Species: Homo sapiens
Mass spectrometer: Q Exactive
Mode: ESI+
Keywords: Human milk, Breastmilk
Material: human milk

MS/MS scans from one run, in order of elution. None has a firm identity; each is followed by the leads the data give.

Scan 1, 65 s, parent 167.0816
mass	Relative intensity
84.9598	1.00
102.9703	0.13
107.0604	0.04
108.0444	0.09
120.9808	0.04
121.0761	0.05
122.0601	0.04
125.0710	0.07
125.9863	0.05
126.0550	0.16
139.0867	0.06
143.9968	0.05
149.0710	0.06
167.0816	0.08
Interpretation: C8H11N2O2+; most likely C8H10N2O2 as [M+H]+. No structure assigned. Some main peaks are unassigned, so the spectrum may be mixed.

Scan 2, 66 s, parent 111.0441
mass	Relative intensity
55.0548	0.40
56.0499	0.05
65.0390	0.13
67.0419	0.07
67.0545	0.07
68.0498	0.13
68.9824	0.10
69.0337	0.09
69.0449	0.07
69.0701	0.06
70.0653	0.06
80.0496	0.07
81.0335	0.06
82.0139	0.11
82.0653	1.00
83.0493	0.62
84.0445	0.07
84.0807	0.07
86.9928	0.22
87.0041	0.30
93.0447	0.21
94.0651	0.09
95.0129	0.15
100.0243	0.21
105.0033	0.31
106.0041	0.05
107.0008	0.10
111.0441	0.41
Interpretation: C6H7O2+; most likely C6H6O2 as [M+H]+. No structure assigned.

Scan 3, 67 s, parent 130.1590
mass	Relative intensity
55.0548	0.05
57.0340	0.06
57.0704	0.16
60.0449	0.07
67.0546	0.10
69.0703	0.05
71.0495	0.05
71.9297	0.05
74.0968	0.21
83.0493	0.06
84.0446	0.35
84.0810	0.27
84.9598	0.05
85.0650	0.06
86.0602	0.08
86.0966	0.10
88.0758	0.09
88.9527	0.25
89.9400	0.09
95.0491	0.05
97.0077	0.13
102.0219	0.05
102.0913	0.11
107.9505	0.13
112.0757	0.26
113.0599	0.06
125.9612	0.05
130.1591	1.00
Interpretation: The ion is C8H20N+.

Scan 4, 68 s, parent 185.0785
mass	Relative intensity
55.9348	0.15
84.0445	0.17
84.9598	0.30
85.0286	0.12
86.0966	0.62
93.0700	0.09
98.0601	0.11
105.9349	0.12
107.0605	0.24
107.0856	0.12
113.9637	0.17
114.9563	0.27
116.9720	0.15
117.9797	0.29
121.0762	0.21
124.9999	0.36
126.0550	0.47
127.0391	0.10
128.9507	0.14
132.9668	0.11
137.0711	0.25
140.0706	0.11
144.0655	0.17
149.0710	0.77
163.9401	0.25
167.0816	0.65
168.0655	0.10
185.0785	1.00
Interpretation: Low-mass fragments fit 144.0655 C6H10NO3+, 140.0706 C7H10NO2+, 137.0711 C7H9N2O+, 127.0391 C6H7O3+, 126.0550 C6H8NO2+, 121.0762 C7H9N2+, 107.0605 C6H7N2+.

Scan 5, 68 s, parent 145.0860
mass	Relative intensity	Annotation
53.0391	0.04	C4H5+ (C3H8O3 lost)
55.0547	0.06	C4H7+ (C3H6O3 lost)
57.0340	0.38	C3H5O+ (C4H8O2 lost)
69.0339	0.08	C4H5O+ (C3H8O2 lost)
70.0655	0.05
71.0495	0.71	C4H7O+ (C3H6O2 lost)
72.0811	0.04
81.0337	0.15	C5H5O+ (C2H8O2 lost)
81.0701	0.04	C6H9+ (CH2O2 + H2O lost)
82.0652	0.04
84.0445	0.13
84.9598	0.33
85.0285	0.19	C4H5O2+ (C3H8O lost)
89.0598	0.27	C4H9O2+ (C3H4O lost)
96.0444	0.05
97.0285	0.05	C5H5O2+ (C2H8O lost)
98.0601	0.28
99.0441	1.00	C5H7O2+ (C2H6O lost)
100.0474	0.05
100.0758	0.08
100.1121	0.28
101.0599	0.04	C5H9O2+ (C2H4O lost)
102.0549	0.05
109.0286	0.08
126.0550	0.09
127.0390	0.29
128.0705	0.06
145.0860	0.22	C7H13O3+ (precursor)
Interpretation: C7H13O3+; most likely C7H12O3 as [M+H]+. No structure assigned. (p = 0.76)

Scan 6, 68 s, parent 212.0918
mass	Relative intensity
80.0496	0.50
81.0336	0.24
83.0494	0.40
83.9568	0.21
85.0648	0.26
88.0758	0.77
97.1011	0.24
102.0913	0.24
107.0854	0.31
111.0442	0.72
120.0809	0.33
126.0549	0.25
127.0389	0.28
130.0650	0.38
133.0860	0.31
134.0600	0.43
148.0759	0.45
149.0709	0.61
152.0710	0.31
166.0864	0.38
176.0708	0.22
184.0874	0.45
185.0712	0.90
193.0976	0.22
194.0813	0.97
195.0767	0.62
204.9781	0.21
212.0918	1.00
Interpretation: Precursor loses H2O to 194.0813, CH2O2 + H2O to 148.0759, C5H7NO3 to 83.0494, C5H8O4 to 80.0496. Low-mass fragments fit 166.0864 C9H12NO2+, 152.0710 C8H10NO2+, 133.0860 C6H13O3+, 127.0389 C6H7O3+, 126.0549 C6H8NO2+, 120.0809 C8H10N+, 111.0442 C6H7O2+, 107.0854 C8H11+, 102.0913 C5H12NO+, 97.1011 C7H13+, 88.0758 C4H10NO+, 85.0648 C5H9O+, 83.0494 C5H7O+, 81.0336 C5H5O+, 80.0496 C5H6N+. Possible markers: 133.0860 (polyethylene glycol unit), 120.0809 (phenylalanine immonium).

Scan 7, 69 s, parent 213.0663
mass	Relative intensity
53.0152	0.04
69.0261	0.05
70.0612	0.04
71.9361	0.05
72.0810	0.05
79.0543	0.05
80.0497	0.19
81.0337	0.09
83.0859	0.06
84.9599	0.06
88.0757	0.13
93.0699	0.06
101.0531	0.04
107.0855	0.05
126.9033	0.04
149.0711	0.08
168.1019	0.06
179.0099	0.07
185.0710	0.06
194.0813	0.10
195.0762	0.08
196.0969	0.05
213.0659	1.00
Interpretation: The ion is C12H9N2O2+. This scan alone may not settle the call.

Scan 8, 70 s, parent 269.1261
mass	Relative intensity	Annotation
182.0576	0.63	C10H9NNaO+ (C4H9NO lost)
183.0608	0.05
210.0526	1.00	C11H9NNaO2+ (C3H9N lost)
211.0560	0.12
269.1259	0.42	C14H18N2NaO2+ (precursor)
Interpretation: Likely Hypaphorine, C[N+](C)(C)C(Cc1c[nH]c2ccccc12)C(=O)O (C14H18N2O2, [M+Na]+). (p = 0.81).
Structure candidates, most likely first: Hypaphorine, C[N+](C)(C)C(Cc1c[nH]c2ccccc12)C(=O)O as [M+Na]+ 0.81; 3-(1H-indol-3-yl)-2-(propylamino)propanoic acid, CCCNC(Cc1c[nH]c2ccccc12)C(=O)O as [M+Na]+ 0.07; other 0.12

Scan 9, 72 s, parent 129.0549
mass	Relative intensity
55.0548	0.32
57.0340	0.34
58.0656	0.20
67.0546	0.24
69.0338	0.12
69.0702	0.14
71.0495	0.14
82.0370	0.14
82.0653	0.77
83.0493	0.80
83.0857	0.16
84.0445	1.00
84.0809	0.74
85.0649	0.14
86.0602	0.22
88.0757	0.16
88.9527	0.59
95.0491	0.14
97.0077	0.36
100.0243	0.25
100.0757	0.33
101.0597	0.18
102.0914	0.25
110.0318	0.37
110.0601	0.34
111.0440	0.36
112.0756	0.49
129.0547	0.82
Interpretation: Precursor loses H2O to 111.0440, CO to 101.0597, CH2O2 to 83.0493, C2H2O3 to 55.0548. Low-mass fragments fit 111.0440 C6H7O2+, 101.0597 C5H9O2+, 95.0491 C6H7O+, 85.0649 C5H9O+, 84.0445 C4H6NO+, 83.0493 C5H7O+, 71.0495 C4H7O+, 69.0702 C5H9+, 69.0338 C4H5O+, 67.0546 C5H7+, 57.0340 C3H5O+. Possible markers: 84.0445 (glutamate or glutamine fragment).

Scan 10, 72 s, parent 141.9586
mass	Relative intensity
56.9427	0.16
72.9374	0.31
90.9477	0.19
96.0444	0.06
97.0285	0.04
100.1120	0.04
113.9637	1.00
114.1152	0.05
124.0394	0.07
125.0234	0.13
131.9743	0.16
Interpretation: Likely inorganic or metal-containing ion. (p = 0.80)

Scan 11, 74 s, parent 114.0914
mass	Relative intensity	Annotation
55.0184	0.02	C3H3O+ (C3H9N lost)
55.0547	0.03	C4H7+ (C2H5NO lost)
55.9348	0.01
57.0339	0.02	C3H5O+ (C3H7N lost)
58.0656	0.04	C3H8N+ (C3H4O lost)
59.0496	0.03	C3H7O+ (C3H5N lost)
67.0546	0.03	C5H7+ (CH5NO lost)
68.0499	0.07	C4H6N+ (C2H6O lost)
69.0339	0.09	C4H5O+ (C2H7N lost)
69.0451	0.02
69.0703	0.11	C5H9+ (CH3NO lost)
70.0655	0.05	C4H8N+ (C2H4O lost)
71.0294	0.01
71.0494	0.02	C4H7O+ (C2H5N lost)
72.0448	0.02	C3H6NO+ (C3H6 lost)
72.0811	0.08	C4H10N+ (C2H2O lost)
72.9375	0.26
79.0545	0.06	C6H7+ (H2O + NH3 lost)
86.0601	0.08	C4H8NO+ (C2H4 lost)
87.0441	0.03
90.9477	0.09
95.0492	0.02
96.0444	0.05
96.0808	0.11	C6H10N+ (H2O lost)
97.0284	0.03
97.0648	0.06	C6H9O+ (NH3 lost)
98.0966	0.01
114.0914	1.00	C6H12NO+ (precursor)
Interpretation: C6H12NO+; most likely C6H11NO as [M+H]+. No structure assigned. (p = 0.80).
Structure candidates for C6H11NO [M+H]+, most likely first: Caprolactam, OC1=NCCCCC1 0.13; 3-iminohexan-2-one, CCCC(=N)C(C)=O 0.05; other 0.82

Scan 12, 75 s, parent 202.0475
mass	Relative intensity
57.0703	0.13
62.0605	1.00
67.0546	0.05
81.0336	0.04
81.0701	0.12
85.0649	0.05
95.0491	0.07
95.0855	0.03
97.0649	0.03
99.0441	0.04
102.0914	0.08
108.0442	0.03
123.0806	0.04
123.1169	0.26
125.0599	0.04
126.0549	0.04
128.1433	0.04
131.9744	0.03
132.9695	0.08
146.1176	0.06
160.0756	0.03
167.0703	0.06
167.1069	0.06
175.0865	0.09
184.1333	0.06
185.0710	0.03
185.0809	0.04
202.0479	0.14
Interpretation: The ion is C9H9NNaO3+. Another ion of the same compound would help confirm this.

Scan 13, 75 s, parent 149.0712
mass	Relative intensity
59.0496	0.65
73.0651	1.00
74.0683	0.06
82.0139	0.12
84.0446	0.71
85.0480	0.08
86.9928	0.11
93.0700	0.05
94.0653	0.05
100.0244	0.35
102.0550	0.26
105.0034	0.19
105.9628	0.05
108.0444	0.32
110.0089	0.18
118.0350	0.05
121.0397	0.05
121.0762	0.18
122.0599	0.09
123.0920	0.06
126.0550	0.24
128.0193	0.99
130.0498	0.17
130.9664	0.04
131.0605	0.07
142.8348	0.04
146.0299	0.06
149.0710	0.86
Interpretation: The ion is C8H9N2O+. This scan alone may not settle the call.

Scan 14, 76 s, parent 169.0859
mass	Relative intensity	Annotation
58.0657	0.23
71.0495	0.15	C4H7O+ (C5H6O2 lost)
72.0447	0.14
72.0811	0.44
79.0545	0.15	C6H7+ (C3H6O3 lost)
81.0701	0.53	C6H9+ (C3H4O3 lost)
84.9599	0.15
93.0699	0.26	C7H9+ (C2H4O3 lost)
95.0855	0.19	C7H11+ (C2H2O3 lost)
99.0804	0.19	C6H11O+ (C3H2O2 lost)
107.0855	0.50	C8H11+ (CH2O3 lost)
108.0444	0.25
109.0648	1.00	C7H9O+ (C2H4O2 lost)
109.1013	0.14
110.0600	0.15
111.0441	0.47	C6H7O2+ (C3H6O lost)
111.0804	0.20	C7H11O+ (C2H2O2 lost)
123.0805	0.38	C8H11O+ (CH2O2 lost)
123.1168	0.30
124.0756	0.13
125.0234	0.14	C6H5O3+ (C3H8 lost)
125.0961	0.13	C8H13O+ (CO2 lost)
126.0550	0.48
133.0760	0.13
151.0756	0.17	C9H11O2+ (H2O lost)
151.0866	0.43
152.0707	0.20
169.0862	0.25	C9H13O3+ (precursor)
Interpretation: C9H13O3+; most likely C9H12O3 as [M+H]+. No structure assigned. (p = 0.87)

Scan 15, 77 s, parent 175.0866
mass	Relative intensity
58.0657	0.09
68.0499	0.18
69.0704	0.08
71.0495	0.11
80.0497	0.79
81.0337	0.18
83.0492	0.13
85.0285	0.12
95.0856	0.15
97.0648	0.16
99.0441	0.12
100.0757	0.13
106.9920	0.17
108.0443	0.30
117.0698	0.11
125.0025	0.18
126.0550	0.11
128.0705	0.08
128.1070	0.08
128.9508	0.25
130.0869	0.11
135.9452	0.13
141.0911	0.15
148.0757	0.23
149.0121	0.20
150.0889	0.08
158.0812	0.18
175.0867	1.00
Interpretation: Best ion formula, uncertain: C10H11N2O+.

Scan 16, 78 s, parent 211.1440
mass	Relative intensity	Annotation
58.0657	0.09	C3H8N+ (C8H11NO2 lost)
59.0497	0.08	C3H7O+ (C8H12N2O lost)
70.0655	0.48	C4H8N+ (C7H11NO2 lost)
86.0966	0.08	C5H12N+ (C6H7NO2 lost)
93.0699	0.05	C7H9+ (C4H10N2O2 lost)
95.0492	0.04	C6H7O+ (C5H12N2O lost)
98.0599	0.05	C5H8NO+ (C6H11NO lost)
107.0855	0.05	C8H11+ (C3H8N2O2 lost)
109.0648	0.07	C7H9O+ (C4H10N2O lost)
111.0439	0.07	C6H7O2+ (C5H12N2 lost)
114.0914	0.06	C6H12NO+ (C5H7NO lost)
123.0804	0.03	C8H11O+ (C3H8N2O lost)
126.0912	0.04	C7H12NO+ (C4H7NO lost)
135.0803	0.04	C9H11O+ (C2H8N2O lost)
137.0597	0.04	C8H9O2+ (C3H10N2 lost)
149.0710	0.04	C8H9N2O+ (C3H10O lost)
149.0962	0.04	C10H13O+ (CH6N2O lost)
153.0914	0.04	C9H13O2+ (C2H6N2 lost)
155.1544	0.04	C9H19N2+ (C2O2 lost)
166.0863	0.05	C9H12NO2+ (C2H7N lost)
168.1135	0.03
177.0910	0.04
183.1492	0.12	C10H19N2O+ (CO lost)
185.0711	0.03
193.0972	0.03
194.0812	0.06
195.1012	0.04
211.1441	1.00	C11H19N2O2+ (precursor)
Interpretation: Tentatively Cyclo(proline-leucine), CC(C)CC1NC(=O)C2CCCN2C1=O or a related isomer (C11H18N2O2, [M+H]+). Class: Carboxylic acids and derivatives. (p = 0.61).
Structure candidates for C11H18N2O2 [M+H]+, most likely first: Cyclo(proline-leucine), CC(C)CC1NC(=O)C2CCCN2C1=O 0.61; other 0.39

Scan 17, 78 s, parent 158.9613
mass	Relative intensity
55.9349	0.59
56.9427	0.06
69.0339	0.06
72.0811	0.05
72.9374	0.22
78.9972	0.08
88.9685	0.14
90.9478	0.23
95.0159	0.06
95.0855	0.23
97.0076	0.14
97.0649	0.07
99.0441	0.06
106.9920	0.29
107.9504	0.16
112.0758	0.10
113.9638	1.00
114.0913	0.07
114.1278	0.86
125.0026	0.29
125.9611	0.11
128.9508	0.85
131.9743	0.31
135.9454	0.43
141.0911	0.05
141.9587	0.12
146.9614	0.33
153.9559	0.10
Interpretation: Likely inorganic or metal-containing ion. (p = 0.80)

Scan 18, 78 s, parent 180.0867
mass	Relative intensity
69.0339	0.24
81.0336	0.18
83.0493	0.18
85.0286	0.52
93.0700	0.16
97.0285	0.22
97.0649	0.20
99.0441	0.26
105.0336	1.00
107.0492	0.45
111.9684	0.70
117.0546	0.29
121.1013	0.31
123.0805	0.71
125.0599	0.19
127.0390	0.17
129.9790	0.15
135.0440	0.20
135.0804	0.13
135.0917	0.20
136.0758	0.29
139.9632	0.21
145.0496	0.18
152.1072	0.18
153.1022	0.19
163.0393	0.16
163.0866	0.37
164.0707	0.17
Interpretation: C6H14NO5+; most likely C6H10O5 as [M+NH4]+. No structure assigned. Some main peaks are unassigned, so the spectrum may be mixed.

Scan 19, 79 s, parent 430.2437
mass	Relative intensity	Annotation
81.0700	0.09	C6H9+
84.0810	0.05	C5H10N+
87.0442	0.05	C4H7O2+
89.0598	0.41	C4H9O2+
99.0440	0.05	C5H7O2+
102.0914	0.07	C5H12NO+
115.0389	0.10	C5H7O3+
123.1169	0.21	C9H15+
133.0859	0.26	C6H13O3+
159.0653	0.20	C7H11O4+
176.0916	0.05	C7H14NO4+
177.1122	0.09	C8H17O4+
216.1232	1.00	C10H18NO4+
217.1262	0.08
242.1387	0.05	C12H20NO4+ (C9H16O4 lost)
406.2322	0.03
415.2543	0.05
430.2439	0.25	C21H36NO8+ (precursor)
Interpretation: C21H36NO8+; most likely C21H35NO8 as [M+H]+. No structure assigned. (p = 0.89).
Structure candidates for C21H35NO8 [M+H]+, most likely first: COC(=O)CCC(=O)OCCN1C(C)(C)CC(OC(=O)CCC(=O)OC)CC1(C)C 0.50; other 0.50
